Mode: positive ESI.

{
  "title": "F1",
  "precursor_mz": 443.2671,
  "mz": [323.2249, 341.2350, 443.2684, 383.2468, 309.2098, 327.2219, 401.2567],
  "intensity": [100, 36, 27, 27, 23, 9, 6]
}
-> Ranked ion formulas (unconfirmed): C29H35N2O2+ 0.10. Neutral losses: C2H4O2 to 383.2468. Eluted at 3.2 min.

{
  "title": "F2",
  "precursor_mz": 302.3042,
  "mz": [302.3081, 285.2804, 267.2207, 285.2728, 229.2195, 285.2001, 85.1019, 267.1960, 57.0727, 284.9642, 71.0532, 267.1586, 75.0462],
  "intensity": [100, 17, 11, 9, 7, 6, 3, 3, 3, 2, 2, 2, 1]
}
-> Ion formula C18H40NO2+; adduct and structure open. Eluted at 3.2 min.

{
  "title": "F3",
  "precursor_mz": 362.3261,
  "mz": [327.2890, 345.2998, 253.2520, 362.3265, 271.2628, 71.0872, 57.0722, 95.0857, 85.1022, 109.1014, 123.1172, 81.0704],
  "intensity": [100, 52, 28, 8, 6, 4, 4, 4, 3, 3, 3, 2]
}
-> Probably MG 17:0, C20H40O4, as [M+NH4]+. (p = 0.83). Eluted at 3.2 min.
Peak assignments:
- 362.3265: C20H44NO4+ (precursor)
- 345.2998: C20H41O4+ (loss of NH3)
- 327.2890: C20H39O3+ (loss of H2O + NH3)
- 271.2628: C17H35O2+ (loss of C3H9NO2)
- 253.2520: C17H33O+

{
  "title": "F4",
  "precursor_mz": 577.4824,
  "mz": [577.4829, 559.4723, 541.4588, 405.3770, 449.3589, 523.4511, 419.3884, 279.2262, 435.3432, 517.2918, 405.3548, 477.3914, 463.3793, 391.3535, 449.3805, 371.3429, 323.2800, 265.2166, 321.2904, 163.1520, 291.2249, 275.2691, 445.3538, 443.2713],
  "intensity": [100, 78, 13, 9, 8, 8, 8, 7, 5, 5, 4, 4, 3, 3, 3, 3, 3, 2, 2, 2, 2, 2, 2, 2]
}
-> Tentative composition C36H65O5+. This scan alone may not settle the call. (p = 0.75). Eluted at 3.2 min.
Peak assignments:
- 577.4829: C36H65O5+ (precursor)
- 559.4723: C36H63O4+ (loss of H2O)
- 541.4588: C36H61O3+ (loss of 2 H2O)
- 523.4511: C36H59O2+ (loss of 3 H2O)
- 477.3914: C30H53O4+
- 463.3793: C29H51O4+
- 419.3884: C28H51O2+

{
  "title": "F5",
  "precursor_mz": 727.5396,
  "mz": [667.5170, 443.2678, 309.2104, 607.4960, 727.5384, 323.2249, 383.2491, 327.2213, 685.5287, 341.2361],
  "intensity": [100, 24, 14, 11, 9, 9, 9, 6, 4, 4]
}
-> Ranked ion formulas (unconfirmed): C40H76N2O7P+ 0.09. Neutral losses: C2H4O2 to 667.5170. Eluted at 3.2 min.

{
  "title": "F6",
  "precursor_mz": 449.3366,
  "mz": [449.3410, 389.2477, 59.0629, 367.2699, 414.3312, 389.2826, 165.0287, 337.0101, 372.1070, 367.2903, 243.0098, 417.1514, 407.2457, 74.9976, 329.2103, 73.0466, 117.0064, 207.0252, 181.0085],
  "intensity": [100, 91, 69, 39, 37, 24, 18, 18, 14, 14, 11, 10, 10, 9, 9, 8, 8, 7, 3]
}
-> Tentative composition C26H45N2O4+. Another ion of the same compound would help confirm this. Eluted at 3.3 min.

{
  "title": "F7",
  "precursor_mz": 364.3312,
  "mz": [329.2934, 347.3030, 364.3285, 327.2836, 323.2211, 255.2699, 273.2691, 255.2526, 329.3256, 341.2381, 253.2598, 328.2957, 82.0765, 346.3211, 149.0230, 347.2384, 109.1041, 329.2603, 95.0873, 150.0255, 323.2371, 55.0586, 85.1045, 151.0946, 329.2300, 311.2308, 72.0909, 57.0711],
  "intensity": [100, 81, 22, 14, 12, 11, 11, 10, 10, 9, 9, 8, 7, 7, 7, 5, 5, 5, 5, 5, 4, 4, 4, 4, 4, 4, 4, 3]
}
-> Neutral losses: H2O + NH3 to 329.2934, C3H9NO2 to 273.2691. Eluted at 3.3 min.

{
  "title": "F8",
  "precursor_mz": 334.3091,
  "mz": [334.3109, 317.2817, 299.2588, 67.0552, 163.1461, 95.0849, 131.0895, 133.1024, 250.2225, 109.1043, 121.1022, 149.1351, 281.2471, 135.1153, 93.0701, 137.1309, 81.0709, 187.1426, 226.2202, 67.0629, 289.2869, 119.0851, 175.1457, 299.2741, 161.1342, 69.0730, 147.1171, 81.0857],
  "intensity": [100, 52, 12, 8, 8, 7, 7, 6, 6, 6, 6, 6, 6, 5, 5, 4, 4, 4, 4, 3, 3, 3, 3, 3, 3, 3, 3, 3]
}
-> Ion formula C22H40NO+; adduct and structure open. This scan alone may not settle the call. Eluted at 3.3 min.

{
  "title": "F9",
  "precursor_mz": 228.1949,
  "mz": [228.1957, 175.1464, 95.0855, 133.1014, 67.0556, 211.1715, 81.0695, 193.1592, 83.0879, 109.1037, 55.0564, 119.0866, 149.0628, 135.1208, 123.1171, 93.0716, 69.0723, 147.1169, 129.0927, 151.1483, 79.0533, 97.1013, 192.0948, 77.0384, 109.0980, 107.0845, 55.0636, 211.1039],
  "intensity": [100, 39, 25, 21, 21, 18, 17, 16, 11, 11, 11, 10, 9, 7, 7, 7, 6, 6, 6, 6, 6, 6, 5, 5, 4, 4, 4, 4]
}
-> Ion formula C13H26NO2+; adduct and structure open. This scan alone may not settle the call. Eluted at 3.4 min.

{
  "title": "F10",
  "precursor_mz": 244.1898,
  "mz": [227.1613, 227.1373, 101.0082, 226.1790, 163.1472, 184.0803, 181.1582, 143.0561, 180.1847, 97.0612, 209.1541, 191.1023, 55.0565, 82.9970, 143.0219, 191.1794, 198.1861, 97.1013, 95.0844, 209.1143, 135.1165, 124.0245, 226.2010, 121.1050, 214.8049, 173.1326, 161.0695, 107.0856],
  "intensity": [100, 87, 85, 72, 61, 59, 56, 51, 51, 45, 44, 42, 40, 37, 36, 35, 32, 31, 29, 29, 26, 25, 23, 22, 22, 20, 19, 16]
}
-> Neutral losses: H2O to 226.1790, H2O + NH3 to 209.1541, CH2O2 to 198.1861. By mass alone: 97.1013 C7H13+. Eluted at 3.4 min.

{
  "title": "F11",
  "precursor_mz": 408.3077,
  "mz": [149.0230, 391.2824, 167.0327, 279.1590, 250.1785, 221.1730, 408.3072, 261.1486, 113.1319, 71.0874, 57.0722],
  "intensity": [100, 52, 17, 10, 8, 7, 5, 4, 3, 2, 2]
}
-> Likely formula C24H38O4 ([M+NH4]+, ion C24H42NO4+). Class: Benzene and substituted derivatives. (p = 0.87). Eluted at 3.4 min.
Peak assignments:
- 408.3072: C24H42NO4+ (precursor)
- 391.2824: C24H39O4+ (loss of NH3)
- 279.1590: C16H23O4+
- 149.0230: C8H5O3+
Possible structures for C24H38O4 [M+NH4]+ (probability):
- Bis(2-ethylhexyl) terephthalate, CCCCC(CC)COC(=O)c1ccc(C(=O)OCC(CC)CCCC)cc1, p=0.30
- bis(2-ethylhexyl) benzene-1,3-dicarboxylate, CCCCC(CC)COC(=O)c1cccc(C(=O)OCC(CC)CCCC)c1, p=0.09
- dioctyl benzene-1,4-dicarboxylate, CCCCCCCCOC(=O)c1ccc(C(=O)OCCCCCCCC)cc1, p=0.06
- bis(6-methylheptyl) benzene-1,3-dicarboxylate, CC(C)CCCCCOC(=O)c1cccc(C(=O)OCCCCCC(C)C)c1, p=0.04
- dioctyl benzene-1,3-dicarboxylate, CCCCCCCCOC(=O)c1cccc(C(=O)OCCCCCCCC)c1, p=0.04
- none of these, p=0.47

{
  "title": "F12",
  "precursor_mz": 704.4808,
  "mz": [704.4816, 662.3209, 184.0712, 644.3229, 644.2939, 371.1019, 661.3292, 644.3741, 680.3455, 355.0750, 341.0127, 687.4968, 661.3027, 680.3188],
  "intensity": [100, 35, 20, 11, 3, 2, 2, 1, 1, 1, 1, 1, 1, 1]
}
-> Tentative composition C37H71NO9P+. This scan alone may not settle the call. Eluted at 3.4 min.

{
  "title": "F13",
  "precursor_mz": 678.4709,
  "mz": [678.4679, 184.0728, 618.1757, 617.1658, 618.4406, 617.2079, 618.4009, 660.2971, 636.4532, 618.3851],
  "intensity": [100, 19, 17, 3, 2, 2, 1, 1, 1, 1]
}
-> Tentative composition C35H69NO9P+. This scan alone may not settle the call. Eluted at 3.4 min.

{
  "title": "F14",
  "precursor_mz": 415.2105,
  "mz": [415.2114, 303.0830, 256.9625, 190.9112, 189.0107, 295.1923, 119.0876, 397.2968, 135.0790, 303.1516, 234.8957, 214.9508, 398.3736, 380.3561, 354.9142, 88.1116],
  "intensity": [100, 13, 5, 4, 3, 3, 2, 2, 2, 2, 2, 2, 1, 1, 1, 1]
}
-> Tentative composition C22H32NaO6+. This scan alone may not settle the call. Eluted at 3.5 min.

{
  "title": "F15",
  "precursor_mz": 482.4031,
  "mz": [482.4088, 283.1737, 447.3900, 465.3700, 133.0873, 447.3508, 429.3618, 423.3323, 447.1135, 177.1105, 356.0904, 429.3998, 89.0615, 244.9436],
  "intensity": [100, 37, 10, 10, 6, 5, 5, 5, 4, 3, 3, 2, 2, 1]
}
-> Ion formula C25H56NO7+; adduct and structure open. This scan alone may not settle the call. (p = 0.93). Eluted at 3.5 min.
Peak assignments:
- 482.4088: C25H56NO7+ (precursor)
- 423.3323: C22H47O7+ (loss of C3H9N)
- 283.1737: C12H27O7+

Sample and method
Run type: pooled QC
Method: reversed phase LC-QTOF
Project: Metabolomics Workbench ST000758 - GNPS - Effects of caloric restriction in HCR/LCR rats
Keywords: Metabolomics Workbench, ST000758, MS analysis
MassIVE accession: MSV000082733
